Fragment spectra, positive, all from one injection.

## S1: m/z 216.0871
198.1125;1000
198.0761;852 C9H12NO4+
170.0813;832 C8H12NO3+
152.0707;796 C8H10NO2+
129.0547;738 C6H9O3+
110.0601;691 C6H8NO+
128.0707;576 C6H10NO2+
180.1019;545
216.0874;527 C9H14NO5+ precursor
111.0442;456 C6H7O2+
170.1542;397
88.0395;336 C3H6NO2+
88.0759;257 C4H10NO+
180.0660;253 C9H10NO3+
138.0915;243 C8H12NO+
152.1071;233
193.0383;206
83.0492;184 C5H7O+
Likely formula C9H13NO5 ([M+H]+, ion C9H14NO5+). Estimated probability 0.75. RT 223 s.

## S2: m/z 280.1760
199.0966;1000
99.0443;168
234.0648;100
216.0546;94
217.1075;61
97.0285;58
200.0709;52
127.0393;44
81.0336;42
Candidate ion formulas, none certain: C12H26NO6+ (73% of fragment height). Under C12H26NO6+: main product ions: 217.1075 C10H17O5+, 199.0966 C10H15O4+, 127.0393 C6H7O3+, 99.0443 C5H7O2+, 97.0285 C5H5O2+, 81.0336 C5H5O+. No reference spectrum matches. RT 224 s.

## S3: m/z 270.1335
270.1328;1000 C11H21NNaO5+ precursor
238.1189;353
180.0997;272 C8H15NNaO2+
178.0988;238 C11H14O2+•
180.0661;101
252.1217;87 C11H19NNaO4+
256.1297;64
152.0707;62 C8H10NO2+
207.1212;41
147.0991;40
108.0448;34 C6H6NO+
142.0497;31 C6H8NO3+
96.0447;31 C5H6NO+
212.2635;30
224.2276;30
210.0766;29
113.0206;28 C3H6NaO3+
94.8797;28
Ion formula probably C11H21NNaO5+. This scan alone may not settle the call. Estimated probability 0.72. RT 224 s.

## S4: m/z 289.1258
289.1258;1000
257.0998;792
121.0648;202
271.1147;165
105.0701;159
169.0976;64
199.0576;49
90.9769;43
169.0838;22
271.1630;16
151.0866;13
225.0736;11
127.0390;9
Mass differences fit H2O to 271.1147, CH4O to 257.0998. Candidate ion formulas, none certain: C11H22NaO7+ (80% of fragment height); C17H21O2S+ (72% of fragment height). The first would be C11H22O7 as [M+Na]+. Under C11H22NaO7+: assigned ions: 271.1147 C11H20NaO6+, 257.0998 C10H18NaO6+, 199.0576 C7H12NaO5+, 121.0648 C8H9O+, 105.0701 C8H9+. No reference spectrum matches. RT 224 s.

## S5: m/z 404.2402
320.1970;1000 C17H26N3O3+
195.1493;915 C11H19N2O+
223.1444;561 C12H19N2O2+
350.2077;370 C18H28N3O4+
225.1599;356 C12H21N2O2+
82.0654;277 C5H8N+
404.2398;263 C18H34N3O7+ precursor
386.2282;234 C18H32N3O6+
368.2170;228 C18H30N3O5+
332.1957;172 C18H26N3O3+
242.1873;156 C12H24N3O2+
84.0810;121 C5H10N+
197.1644;91 C11H21N2O+
141.1025;50 C7H13N2O+
86.0966;48 C5H12N+
320.1600;41 C16H22N3O4+
110.0603;33
103.0931;28
Likely formula C18H33N3O7 ([M+H]+, ion C18H34N3O7+). Class: Carboxylic acids and derivatives. Estimated probability 0.89. RT 225 s.

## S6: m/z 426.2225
306.1785;1000 C14H25N3NaO3+
426.2227;436 C18H33N3NaO7+ precursor
264.1679;132 C12H23N3NaO2+
143.0316;78 C4H8NaO4+
390.2020;29
297.1618;22
188.8717;18
97.9437;16
120.0298;16
180.1004;15
98.1355;15
Likely formula C18H33N3O7 ([M+Na]+, ion C18H33N3NaO7+). Class: Carboxylic acids and derivatives. Another ion of the same compound would help confirm this. Estimated probability 0.83. RT 225 s.

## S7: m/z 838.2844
127.0391;1000 C6H7O3+
169.0495;543 C8H9O4+
205.0710;373 C8H13O6+
215.0553;372 C9H11O6+
109.0285;360 C6H5O2+
187.0608;304 C8H11O5+
97.0284;293 C5H5O2+
81.0339;219 C5H5O+
247.0814;184 C10H15O7+
229.0715;165 C10H13O6+
85.0286;96 C4H5O2+
419.1179;94 C17H23O12+
173.0443;80 C7H9O5+
373.1106;57
423.6504;52
835.2974;50
461.1304;50 C19H25O13+
192.8031;47
Ion formula probably C31H52NO25+. Estimated probability 0.81. RT 226 s.

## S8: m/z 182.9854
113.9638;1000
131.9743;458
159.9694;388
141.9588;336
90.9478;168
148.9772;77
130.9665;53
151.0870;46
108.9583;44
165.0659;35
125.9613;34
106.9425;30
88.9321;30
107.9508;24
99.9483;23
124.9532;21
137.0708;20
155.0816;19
Reads as iron adduct ion (FeC5H7N2O2+). Estimated probability 0.91. RT 227 s.

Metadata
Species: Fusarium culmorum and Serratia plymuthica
Instrument: Q-Exactive
Preparation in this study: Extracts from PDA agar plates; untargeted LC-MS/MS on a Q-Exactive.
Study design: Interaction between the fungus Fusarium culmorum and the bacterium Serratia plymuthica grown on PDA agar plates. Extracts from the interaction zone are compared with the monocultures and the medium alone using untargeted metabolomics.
Medium: PDA agar
Treatment: co-culture interaction zone
Dataset: Fusarium - Serratia Interaction
Repository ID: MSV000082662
